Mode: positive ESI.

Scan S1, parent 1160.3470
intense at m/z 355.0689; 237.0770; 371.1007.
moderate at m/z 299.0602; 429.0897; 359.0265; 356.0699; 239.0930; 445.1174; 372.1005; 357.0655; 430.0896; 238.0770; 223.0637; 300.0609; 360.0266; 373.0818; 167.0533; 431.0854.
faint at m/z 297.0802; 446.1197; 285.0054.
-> Likely siloxane background ion. Confidence 0.95. It comes off at 10.8 min.

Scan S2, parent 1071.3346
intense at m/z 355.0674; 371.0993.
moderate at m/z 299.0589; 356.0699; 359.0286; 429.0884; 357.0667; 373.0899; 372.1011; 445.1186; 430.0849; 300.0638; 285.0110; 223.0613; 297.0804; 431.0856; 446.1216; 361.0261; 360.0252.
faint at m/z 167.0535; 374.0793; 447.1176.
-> Likely siloxane background ion. Confidence 0.95. It comes off at 10.8 min.

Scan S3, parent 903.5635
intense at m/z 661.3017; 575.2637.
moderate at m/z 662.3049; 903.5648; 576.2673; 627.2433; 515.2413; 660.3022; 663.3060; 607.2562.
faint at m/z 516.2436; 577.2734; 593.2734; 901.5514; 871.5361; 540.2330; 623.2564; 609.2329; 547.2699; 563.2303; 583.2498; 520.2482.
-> Tentative composition C55H75N4O7+. This scan alone may not settle the call. Confidence 0.76. It comes off at 10.9 min.
Annotated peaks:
520.2482: C34H34NO4+
563.2303: C33H31N4O5+
575.2637: C35H35N4O4+
593.2734: C35H37N4O5+
607.2562: C35H35N4O6+
609.2329: C34H33N4O7+
661.3017: C39H41N4O6+
871.5361: C54H71N4O6+
903.5648: precursor

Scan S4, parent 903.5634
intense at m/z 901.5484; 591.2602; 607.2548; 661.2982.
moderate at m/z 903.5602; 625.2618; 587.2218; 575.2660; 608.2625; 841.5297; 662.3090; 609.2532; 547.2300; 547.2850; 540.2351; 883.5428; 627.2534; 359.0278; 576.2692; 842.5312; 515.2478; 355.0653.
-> Tentative composition C55H75N4O7+. This scan alone may not settle the call. Confidence 0.76. It comes off at 10.9 min.
Annotated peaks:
355.0653: C16H11N4O6+
515.2478: C26H35N4O7+
540.2351: C33H34NO6+
547.2300: C30H33N3O7+•
547.2850: C37H39O4+
575.2660: C35H35N4O4+
591.2602: C35H35N4O5+
607.2548: C35H35N4O6+
608.2625: C37H38NO7+
661.2982: C39H41N4O6+
662.3090: C41H44NO7+
841.5297: C53H69N4O5+
903.5602: precursor

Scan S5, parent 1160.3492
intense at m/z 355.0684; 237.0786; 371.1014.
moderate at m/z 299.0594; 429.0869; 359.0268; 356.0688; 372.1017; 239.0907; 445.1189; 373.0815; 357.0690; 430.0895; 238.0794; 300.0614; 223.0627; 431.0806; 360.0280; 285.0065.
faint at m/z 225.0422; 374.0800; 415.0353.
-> Likely siloxane background ion. Confidence 0.95. It comes off at 10.9 min.

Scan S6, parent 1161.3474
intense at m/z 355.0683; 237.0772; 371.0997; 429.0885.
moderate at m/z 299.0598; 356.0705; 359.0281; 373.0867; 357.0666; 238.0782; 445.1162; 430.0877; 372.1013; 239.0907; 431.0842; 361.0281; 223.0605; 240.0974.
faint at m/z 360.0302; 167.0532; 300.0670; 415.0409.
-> Likely siloxane background ion. Confidence 0.95. It comes off at 10.9 min.

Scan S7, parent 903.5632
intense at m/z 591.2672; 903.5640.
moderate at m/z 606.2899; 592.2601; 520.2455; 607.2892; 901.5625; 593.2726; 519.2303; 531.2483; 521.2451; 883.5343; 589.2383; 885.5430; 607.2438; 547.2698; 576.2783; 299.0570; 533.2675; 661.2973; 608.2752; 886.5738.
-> Tentative composition C55H75N4O7+. This scan alone may not settle the call. It comes off at 10.9 min.

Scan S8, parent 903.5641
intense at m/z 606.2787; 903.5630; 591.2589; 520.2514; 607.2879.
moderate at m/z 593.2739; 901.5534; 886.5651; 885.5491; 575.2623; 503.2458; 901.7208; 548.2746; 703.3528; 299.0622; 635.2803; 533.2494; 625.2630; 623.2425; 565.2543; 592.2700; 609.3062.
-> C55H75N4O7+; most likely C55H74N4O7 as [M+H]+. No structure assigned. This scan alone may not settle the call. Confidence 0.77. It comes off at 11.0 min.
Annotated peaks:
299.0622: C10H11N4O7+
533.2494: C30H35N3O6+•
548.2746: C31H38N3O6+
565.2543: C34H35N3O5+•
591.2589: C35H35N4O5+
592.2700: C37H38NO6+
593.2739: C35H37N4O5+
607.2879: C36H39N4O5+
609.3062: C36H41N4O5+
625.2630: C35H37N4O7+
703.3528: C44H49NO7+•
885.5491: C55H73N4O6+
903.5630: precursor

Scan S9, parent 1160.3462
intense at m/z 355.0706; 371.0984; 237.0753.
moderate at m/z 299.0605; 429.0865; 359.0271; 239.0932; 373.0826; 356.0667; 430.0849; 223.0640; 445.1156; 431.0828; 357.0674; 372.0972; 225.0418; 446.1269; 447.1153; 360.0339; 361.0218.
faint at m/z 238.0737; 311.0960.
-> Likely siloxane background ion. Confidence 0.95. It comes off at 11.0 min.

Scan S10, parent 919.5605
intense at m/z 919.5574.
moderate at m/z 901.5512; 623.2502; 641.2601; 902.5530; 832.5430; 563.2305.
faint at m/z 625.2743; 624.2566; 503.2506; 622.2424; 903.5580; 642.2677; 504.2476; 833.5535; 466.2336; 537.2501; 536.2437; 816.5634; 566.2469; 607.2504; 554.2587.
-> Mass differences fit H2O to 901.5512. It comes off at 11.0 min.

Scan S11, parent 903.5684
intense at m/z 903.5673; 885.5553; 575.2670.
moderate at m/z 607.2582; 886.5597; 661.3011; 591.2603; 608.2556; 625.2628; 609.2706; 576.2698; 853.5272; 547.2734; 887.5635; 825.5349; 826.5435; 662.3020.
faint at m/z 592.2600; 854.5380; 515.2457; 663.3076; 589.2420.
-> C55H75N4O7+; most likely C55H74N4O7 as [M+H]+. No structure assigned. Likely class: Tetrapyrroles and derivatives. Confidence 0.81. It comes off at 11.1 min.
Annotated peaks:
515.2457: C33H31N4O2+
547.2734: C36H37NO4+•
575.2670: C35H35N4O4+
589.2420: C35H33N4O5+
591.2603: C35H35N4O5+
607.2582: C37H37NO7+•
609.2706: C35H37N4O6+
625.2628: C35H37N4O7+
661.3011: C39H41N4O6+
825.5349: C53H69N4O4+
853.5272: C54H69N4O5+
885.5553: C55H73N4O6+
886.5597: C55H74N4O6+•
903.5673: precursor
Ranked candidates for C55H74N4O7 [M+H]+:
C=Cc1c(C)c2cc3nc(c4c5nc(cc6[nH]c(cc1[nH]2)c(C)c6CC)C(C)=C5C(=O)OC4(O)C(=O)OC)C(CCC(=O)OCC=C(C)CCCC(C)CCCC(C)CCCC(C)C)C3C: 0.18
C=Cc1c(C)c2cc3nc(c4c5[nH]c(cc6nc(cc1[nH]2)C(CO)=C6CC)c(C)c5C(=O)C4(O)C(=O)OC)C(CCC(=O)OCC=C(C)CCCC(C)CCCC(C)CCCC(C)C)C3C (in silico): 0.03
not listed: 0.79

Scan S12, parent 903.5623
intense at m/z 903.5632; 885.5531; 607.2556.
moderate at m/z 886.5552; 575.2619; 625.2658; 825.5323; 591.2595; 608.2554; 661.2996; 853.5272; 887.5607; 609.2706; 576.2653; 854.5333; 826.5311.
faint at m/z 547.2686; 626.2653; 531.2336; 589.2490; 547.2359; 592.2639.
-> C55H75N4O7+; most likely C55H74N4O7 as [M+H]+. No structure assigned. Likely class: Tetrapyrroles and derivatives. Confidence 0.83. It comes off at 11.1 min.
Annotated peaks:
531.2336: C30H33N3O6+•
547.2359: C33H31N4O4+
591.2595: C35H35N4O5+
607.2556: C35H35N4O6+
609.2706: C35H37N4O6+
625.2658: C35H37N4O7+
661.2996: C39H41N4O6+
825.5323: C53H69N4O4+
826.5311: C54H70N2O5+•
853.5272: C54H69N4O5+
854.5333: C54H70N4O5+•
885.5531: C55H73N4O6+
886.5552: C55H74N4O6+•
903.5632: precursor
Ranked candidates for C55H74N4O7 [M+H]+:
C=Cc1c(C)c2cc3nc(c4c5nc(cc6[nH]c(cc1[nH]2)c(C)c6CC)C(C)=C5C(=O)OC4(O)C(=O)OC)C(CCC(=O)OCC=C(C)CCCC(C)CCCC(C)CCCC(C)C)C3C: 0.18
C=Cc1c(C)c2cc3nc(c4c5[nH]c(cc6nc(cc1[nH]2)C(CO)=C6CC)c(C)c5C(=O)C4(O)C(=O)OC)C(CCC(=O)OCC=C(C)CCCC(C)CCCC(C)CCCC(C)C)C3C (in silico): 0.03
not listed: 0.79

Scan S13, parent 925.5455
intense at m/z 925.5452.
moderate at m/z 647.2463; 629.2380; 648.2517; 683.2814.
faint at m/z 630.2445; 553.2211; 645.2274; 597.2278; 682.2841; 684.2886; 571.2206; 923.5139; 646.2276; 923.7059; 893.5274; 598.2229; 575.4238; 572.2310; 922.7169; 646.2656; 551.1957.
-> C55H74N4NaO7+; most likely C55H74N4O7 as [M+Na]+. No structure assigned. Likely class: Tetrapyrroles and derivatives. Another ion of the same compound would help confirm this. Confidence 0.77. It comes off at 11.1 min.
Annotated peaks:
551.1957: C34H28N2NaO4+
629.2380: C35H34N4NaO6+
630.2445: C37H37NNaO7+
683.2814: C39H40N4NaO6+
684.2886: C39H41N4NaO6+•
925.5452: precursor

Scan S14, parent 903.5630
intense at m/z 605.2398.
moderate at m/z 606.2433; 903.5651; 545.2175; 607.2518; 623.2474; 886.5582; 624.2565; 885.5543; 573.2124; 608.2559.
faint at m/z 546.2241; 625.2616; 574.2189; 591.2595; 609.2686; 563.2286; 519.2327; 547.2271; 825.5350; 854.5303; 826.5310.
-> Tentative composition C55H75N4O7+. Confidence 0.51. It comes off at 11.1 min.
Annotated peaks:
545.2175: C33H29N4O4+
546.2241: C30H32N3O7+
563.2286: C33H31N4O5+
573.2124: C36H31NO6+•
574.2189: C36H32NO6+
591.2595: C35H35N4O5+
605.2398: C35H33N4O6+
607.2518: C35H35N4O6+
609.2686: C35H37N4O6+
623.2474: C35H35N4O7+
624.2565: C35H36N4O7+•
885.5543: C55H73N4O6+
886.5582: C55H74N4O6+•
903.5651: precursor
Ranked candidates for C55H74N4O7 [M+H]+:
C=Cc1c(C)c2cc3nc(c4c5[nH]c(cc6nc(cc1[nH]2)C(C=O)=C6CC)c(C)c5C(=O)C4(O)C(=O)OC)C(CCC(=O)OCCC(C)CCCC(C)CCCC(C)CCCC(C)C)C3C (in silico): 0.10
not listed: 0.90

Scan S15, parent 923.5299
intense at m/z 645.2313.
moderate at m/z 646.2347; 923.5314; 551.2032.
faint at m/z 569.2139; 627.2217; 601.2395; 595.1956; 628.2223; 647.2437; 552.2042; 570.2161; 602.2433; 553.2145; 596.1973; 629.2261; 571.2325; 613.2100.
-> Tentative composition C55H72N4NaO7+. This scan alone may not settle the call. Confidence 0.69. It comes off at 11.1 min.
Annotated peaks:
569.2139: C33H30N4NaO4+
595.1956: C34H28N4NaO5+
601.2395: C34H34N4NaO5+
627.2217: C35H32N4NaO6+
647.2437: C35H36N4NaO7+
923.5314: precursor

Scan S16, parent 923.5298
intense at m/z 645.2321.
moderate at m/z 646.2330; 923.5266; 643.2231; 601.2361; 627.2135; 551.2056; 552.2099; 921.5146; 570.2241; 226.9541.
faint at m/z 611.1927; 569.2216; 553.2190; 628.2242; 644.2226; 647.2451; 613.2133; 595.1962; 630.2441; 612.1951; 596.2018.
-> Tentative composition C55H72N4NaO7+. Likely class: Tetrapyrroles and derivatives. Confidence 0.65. It comes off at 11.2 min.
Annotated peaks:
595.1962: C34H28N4NaO5+
596.2018: C36H31NNaO6+
611.1927: C34H28N4NaO6+
630.2441: C37H37NNaO7+
647.2451: C35H36N4NaO7+
923.5266: precursor

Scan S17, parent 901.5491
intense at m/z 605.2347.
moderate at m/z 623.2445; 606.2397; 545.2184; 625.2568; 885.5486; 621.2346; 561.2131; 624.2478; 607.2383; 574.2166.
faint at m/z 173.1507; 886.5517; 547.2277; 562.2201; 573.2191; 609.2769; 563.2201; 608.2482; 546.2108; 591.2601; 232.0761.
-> Tentative composition C55H73N4O7+. This scan alone may not settle the call. It comes off at 11.2 min.

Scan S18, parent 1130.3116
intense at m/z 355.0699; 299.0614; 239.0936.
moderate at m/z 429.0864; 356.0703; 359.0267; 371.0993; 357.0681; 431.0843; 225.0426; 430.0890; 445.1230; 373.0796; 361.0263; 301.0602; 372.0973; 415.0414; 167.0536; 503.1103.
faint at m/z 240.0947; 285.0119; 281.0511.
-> Likely siloxane background ion. Confidence 0.95. It comes off at 11.2 min.

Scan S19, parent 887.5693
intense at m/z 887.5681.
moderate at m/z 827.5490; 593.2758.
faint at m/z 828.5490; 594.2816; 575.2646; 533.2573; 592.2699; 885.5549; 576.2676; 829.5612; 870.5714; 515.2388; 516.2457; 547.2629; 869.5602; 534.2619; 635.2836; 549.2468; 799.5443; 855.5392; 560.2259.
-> Tentative composition C55H75N4O6+. Likely class: Tetrapyrroles and derivatives. This scan alone may not settle the call. Confidence 0.86. It comes off at 11.2 min.
Annotated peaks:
515.2388: C30H33N3O5+•
533.2573: C35H35NO4+•
549.2468: C33H33N4O4+
575.2646: C35H35N4O4+
592.2699: C37H38NO6+
593.2758: C35H37N4O5+
635.2836: C37H39N4O6+
799.5443: C53H71N2O4+
827.5490: C53H71N4O4+
829.5612: C53H73N4O4+
855.5392: C54H71N4O5+
869.5602: C55H73N4O5+
887.5681: precursor
Ranked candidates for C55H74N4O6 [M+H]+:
Bacteriochlorophyll B, CC=C1c2cc3[nH]c4c(c3C)C(=O)C(C(=O)OC)c4c3nc(cc4[nH]c(cc(n2)C1C)c(C(C)=O)c4C)C(C)C3CCC(=O)OCC=C(C)CCCC(C)CCCC(C)CCCC(C)C: 0.12
C=Cc1c(C)c2cc3nc(c4c5[nH]c(cc6nc(cc1[nH]2)C(=O)C6(C)CC)c(C)c5C(=O)C4C(=O)OC)C(CCC(=O)OCC=C(C)CCCC(C)CCCC(C)CCCC(C)C)C3C: 0.04
not listed: 0.84

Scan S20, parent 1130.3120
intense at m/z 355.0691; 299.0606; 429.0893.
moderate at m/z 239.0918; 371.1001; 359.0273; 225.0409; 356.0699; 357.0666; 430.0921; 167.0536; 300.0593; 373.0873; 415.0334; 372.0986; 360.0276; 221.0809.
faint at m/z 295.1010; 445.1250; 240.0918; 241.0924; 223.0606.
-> Likely siloxane background ion. Confidence 0.95. It comes off at 11.3 min.

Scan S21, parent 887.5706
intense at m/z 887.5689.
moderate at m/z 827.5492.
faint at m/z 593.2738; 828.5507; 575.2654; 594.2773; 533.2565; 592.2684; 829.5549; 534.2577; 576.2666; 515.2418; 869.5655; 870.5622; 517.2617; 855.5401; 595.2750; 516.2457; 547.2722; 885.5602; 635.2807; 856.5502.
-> Tentative composition C55H75N4O6+. Likely class: Tetrapyrroles and derivatives. This scan alone may not settle the call. Confidence 0.83. It comes off at 11.3 min.
Annotated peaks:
517.2617: C33H33N4O2+
533.2565: C33H33N4O3+
534.2577: C30H36N3O6+
547.2722: C34H35N4O3+
575.2654: C35H35N4O4+
592.2684: C37H38NO6+
593.2738: C35H37N4O5+
827.5492: C53H71N4O4+
828.5507: C53H72N4O4+•
855.5401: C54H71N4O5+
887.5689: precursor
Ranked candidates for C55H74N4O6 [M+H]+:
Bacteriochlorophyll B, CC=C1c2cc3[nH]c4c(c3C)C(=O)C(C(=O)OC)c4c3nc(cc4[nH]c(cc(n2)C1C)c(C(C)=O)c4C)C(C)C3CCC(=O)OCC=C(C)CCCC(C)CCCC(C)CCCC(C)C: 0.11
C=Cc1c(C)c2cc3nc(c4c5[nH]c(cc6nc(cc1[nH]2)C(=O)C6(C)CC)c(C)c5C(=O)C4C(=O)OC)C(CCC(=O)OCC=C(C)CCCC(C)CCCC(C)CCCC(C)C)C3C: 0.03
not listed: 0.86

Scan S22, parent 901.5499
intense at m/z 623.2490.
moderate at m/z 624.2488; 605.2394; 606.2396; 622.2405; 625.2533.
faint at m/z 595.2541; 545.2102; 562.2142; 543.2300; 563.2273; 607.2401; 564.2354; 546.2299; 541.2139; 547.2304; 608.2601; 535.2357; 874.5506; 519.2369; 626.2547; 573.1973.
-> Tentatively C=CC1=C(C)C2=NC1=CC1=NC(=C(CC)C1=CO)C=c1[nH]c3c(c1C)C(=O)C(O)(C(=O)OC)C=3C1=NC(=C2)C(C)C1CCC(=O)OCC=C(C)CCCC(C)CCCC(C)CCCC(C)C or a related isomer (C55H72N4O7, [M+H]+). Confidence 0.57. It comes off at 11.3 min.
Annotated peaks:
543.2300: C35H31N2O4+
563.2273: C33H31N4O5+
564.2354: C35H34NO6+
595.2541: C34H35N4O6+
605.2394: C35H33N4O6+
622.2405: C35H34N4O7+•
623.2490: C35H35N4O7+
Ranked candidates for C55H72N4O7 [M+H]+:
C=CC1=C(C)C2=NC1=CC1=NC(=C(CC)C1=CO)C=c1[nH]c3c(c1C)C(=O)C(O)(C(=O)OC)C=3C1=NC(=C2)C(C)C1CCC(=O)OCC=C(C)CCCC(C)CCCC(C)CCCC(C)C: 0.57
not listed: 0.43

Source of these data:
Sample origin: Atta texana
Mass spectrometer: maXis
Study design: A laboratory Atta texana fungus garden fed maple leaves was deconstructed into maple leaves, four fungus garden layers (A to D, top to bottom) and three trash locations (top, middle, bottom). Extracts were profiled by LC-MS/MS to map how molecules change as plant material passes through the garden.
Material: fungus garden
Extract: dichloromethane-methanol (2:1)
Method: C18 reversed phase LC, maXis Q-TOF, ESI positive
Setting: fungus garden layer B
Dataset: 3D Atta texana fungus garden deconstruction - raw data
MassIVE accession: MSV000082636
